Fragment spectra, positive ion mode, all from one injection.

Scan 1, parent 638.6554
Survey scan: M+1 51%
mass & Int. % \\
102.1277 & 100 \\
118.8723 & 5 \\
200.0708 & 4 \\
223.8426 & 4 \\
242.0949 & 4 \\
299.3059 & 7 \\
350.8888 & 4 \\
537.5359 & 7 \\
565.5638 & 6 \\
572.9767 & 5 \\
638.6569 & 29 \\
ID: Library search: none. Ranked ion formulas (unconfirmed): C40H84N3O2+ 0.37. It comes off at 817 s. Collision energy 21.

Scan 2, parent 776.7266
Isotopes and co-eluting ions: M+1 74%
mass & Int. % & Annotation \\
102.1280 & 29 &  \\
350.9051 & 25 &  \\
369.3522 & 100 & C27H45+ \\
382.7409 & 23 &  \\
481.4839 & 27 &  \\
544.0663 & 22 &  \\
ID: Tentative composition C53H94NO2+. Class: Steroids and steroid derivatives. This scan alone may not settle the call. It comes off at 815 s. Collision energy 21.

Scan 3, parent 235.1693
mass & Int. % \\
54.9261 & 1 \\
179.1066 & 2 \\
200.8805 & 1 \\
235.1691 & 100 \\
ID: Tentative composition C15H23O2+. It comes off at 815 s. Collision energy 21.

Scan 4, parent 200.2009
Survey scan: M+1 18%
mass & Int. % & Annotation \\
74.0964 & 1 &  \\
140.1433 & 36 & C9H18N+ loss of C3H8O \\
168.1745 & 1 &  \\
200.2008 & 100 & C12H26NO+ (precursor) \\
ID: Ion C12H26NO+, likely [M+H]+ of C12H25NO; structure open. It comes off at 815 s. Collision energy 21.

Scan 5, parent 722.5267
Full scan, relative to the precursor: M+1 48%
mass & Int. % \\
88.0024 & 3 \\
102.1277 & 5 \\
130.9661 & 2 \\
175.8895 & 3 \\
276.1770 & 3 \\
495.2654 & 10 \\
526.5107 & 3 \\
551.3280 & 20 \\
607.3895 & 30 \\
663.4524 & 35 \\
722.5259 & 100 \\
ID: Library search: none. No formula scored well. Losses from the precursor: C3H9N to 663.4524. It comes off at 812 s. Collision energy 21.

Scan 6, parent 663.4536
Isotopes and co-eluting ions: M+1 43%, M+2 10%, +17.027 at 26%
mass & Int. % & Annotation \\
70.9522 & 1 &  \\
85.9392 & 1 &  \\
174.0271 & 1 &  \\
200.9041 & 1 &  \\
230.9061 & 1 &  \\
253.9423 & 1 &  \\
257.3149 & 1 &  \\
439.2032 & 4 & C26H32O4P+ \\
450.9392 & 1 &  \\
495.2654 & 52 & C30H40O4P+ \\
496.2699 & 2 &  \\
551.3279 & 59 & C34H48O4P+ \\
552.3314 & 2 &  \\
607.3904 & 50 & C38H56O4P+ loss of C4H8 \\
608.3906 & 2 &  \\
624.7978 & 1 &  \\
663.4531 & 100 & C42H64O4P+ (precursor) \\
ID: [M+H]+ of C42H63O4P, probably Tris(2,4-di-tert-butylphenyl)phosphate, CC(C)(C)c1ccc(OP(=O)(Oc2ccc(C(C)(C)C)cc2C(C)(C)C)Oc2ccc(C(C)(C)C)cc2C(C)(C)C)c(C(C)(C)C)c1. It comes off at 817 s. Collision energy 21.
Chance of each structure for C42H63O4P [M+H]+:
- Tris(2,4-di-tert-butylphenyl)phosphate, CC(C)(C)c1ccc(OP(=O)(Oc2ccc(C(C)(C)C)cc2C(C)(C)C)Oc2ccc(C(C)(C)C)cc2C(C)(C)C)c(C(C)(C)C)c1: 81%
- not listed: 19%

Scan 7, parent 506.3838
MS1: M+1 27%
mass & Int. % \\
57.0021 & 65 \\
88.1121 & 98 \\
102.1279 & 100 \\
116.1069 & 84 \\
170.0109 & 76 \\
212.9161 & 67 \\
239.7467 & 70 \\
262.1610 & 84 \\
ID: Tentative composition C30H52NO5+. It comes off at 813 s. Collision energy 21.

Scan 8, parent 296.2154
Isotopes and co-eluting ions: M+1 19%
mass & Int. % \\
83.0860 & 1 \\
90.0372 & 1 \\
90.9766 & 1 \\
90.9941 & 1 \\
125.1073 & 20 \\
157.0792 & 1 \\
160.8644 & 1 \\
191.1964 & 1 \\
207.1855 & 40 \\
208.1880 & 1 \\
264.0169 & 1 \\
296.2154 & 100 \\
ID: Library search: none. Ranked ion formulas (unconfirmed): C16H30N3S+ 0.85. The first would be C16H29N3S as [M+H]+. Under C16H30N3S+: fragments: 207.1855 C13H23N2+, 125.1073 C7H13N2+. It comes off at 812 s. Collision energy 21.

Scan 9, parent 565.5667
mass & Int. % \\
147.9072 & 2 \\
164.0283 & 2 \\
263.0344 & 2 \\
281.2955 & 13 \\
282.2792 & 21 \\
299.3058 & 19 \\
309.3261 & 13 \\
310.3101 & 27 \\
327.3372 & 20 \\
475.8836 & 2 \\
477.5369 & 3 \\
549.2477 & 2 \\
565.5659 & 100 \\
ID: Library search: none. No formula scored well. It comes off at 815 s. Collision energy 21.

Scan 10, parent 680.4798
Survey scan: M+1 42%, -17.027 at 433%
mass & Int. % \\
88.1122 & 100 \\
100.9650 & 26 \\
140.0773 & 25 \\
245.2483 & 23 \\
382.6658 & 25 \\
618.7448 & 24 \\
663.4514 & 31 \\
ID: Composition C42H67NO4P+; not identified further. Another ion of the same compound would help confirm this. It comes off at 813 s. Collision energy 21.

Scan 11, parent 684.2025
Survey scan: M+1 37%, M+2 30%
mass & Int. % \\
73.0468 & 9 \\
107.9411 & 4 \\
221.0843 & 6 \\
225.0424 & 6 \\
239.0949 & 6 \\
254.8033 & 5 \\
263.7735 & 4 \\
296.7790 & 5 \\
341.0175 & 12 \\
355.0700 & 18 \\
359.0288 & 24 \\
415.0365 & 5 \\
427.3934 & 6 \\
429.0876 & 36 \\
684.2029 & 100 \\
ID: Likely siloxane background ion. It comes off at 810 s. Collision energy 21.

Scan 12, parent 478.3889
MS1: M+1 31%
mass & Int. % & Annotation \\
71.0856 & 4 &  \\
88.1121 & 100 & C5H14N+ \\
264.2220 & 3 &  \\
475.0013 & 2 &  \\
478.3878 & 7 & C29H52NO4+ (precursor) \\
ID: Tentative composition C29H52NO4+. It comes off at 815 s. Collision energy 21.

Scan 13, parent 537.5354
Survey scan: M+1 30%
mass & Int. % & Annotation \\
95.1281 & 3 &  \\
143.0665 & 3 &  \\
209.8736 & 2 &  \\
281.2953 & 27 & C18H37N2+ \\
282.2790 & 55 & C18H36NO+ \\
299.3056 & 45 & C18H39N2O+ \\
395.4741 & 3 &  \\
426.3427 & 2 &  \\
458.4784 & 3 &  \\
463.3139 & 2 &  \\
537.5354 & 100 & C34H69N2O2+ (precursor) \\
ID: Likely N-[2-(hexadecanoylamino)ethyl]hexadecanamide, CCCCCCCCCCCCCCCC(=O)NCCNC(=O)CCCCCCCCCCCCCCC or a close isomer (C34H68N2O2, [M+H]+). It comes off at 814 s. Collision energy 21.
Chance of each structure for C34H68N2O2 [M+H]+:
- N-[2-(hexadecanoylamino)ethyl]hexadecanamide, CCCCCCCCCCCCCCCC(=O)NCCNC(=O)CCCCCCCCCCCCCCC: 71%
- 2-hexyl-N-[2-(2-hexyldecanoylamino)ethyl]decanamide, CCCCCCCCC(CCCCCC)C(=O)NCCNC(=O)C(CCCCCC)CCCCCCCC: 4%
- not listed: 25%

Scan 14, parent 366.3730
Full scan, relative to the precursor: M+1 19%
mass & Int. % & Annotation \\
76.0650 & 1 &  \\
113.1403 & 1 &  \\
131.9095 & 1 &  \\
155.1998 & 1 &  \\
232.9990 & 1 &  \\
284.2948 & 7 & C18H38NO+ loss of C6H10 \\
366.3729 & 100 & C24H48NO+ (precursor) \\
ID: Tentative composition C24H48NO+. It comes off at 811 s. Collision energy 21.
Chance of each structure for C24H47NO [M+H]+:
- N-cyclohexyloctadecanamide, CCCCCCCCCCCCCCCCCC(=O)NC1CCCCC1: 12%
- not listed: 88%

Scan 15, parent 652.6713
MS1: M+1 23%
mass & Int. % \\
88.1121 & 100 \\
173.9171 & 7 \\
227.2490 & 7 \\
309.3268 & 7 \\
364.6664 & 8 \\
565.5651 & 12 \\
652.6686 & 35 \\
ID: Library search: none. Ranked ion formulas (unconfirmed): C41H86N3O2+ 0.36. It comes off at 816 s. Collision energy 21.

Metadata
Organism: Homo sapiens; human cytomegalovirus
MS platform: Thermo Orbitrap Exploris 240
Material: cultured primary fibroblast cells
Dose: 100 ug/mL
Time: 72 hours post infection
Treatment: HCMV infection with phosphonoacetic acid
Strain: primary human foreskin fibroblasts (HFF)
Method: positive mode, reversed phase C18
Study: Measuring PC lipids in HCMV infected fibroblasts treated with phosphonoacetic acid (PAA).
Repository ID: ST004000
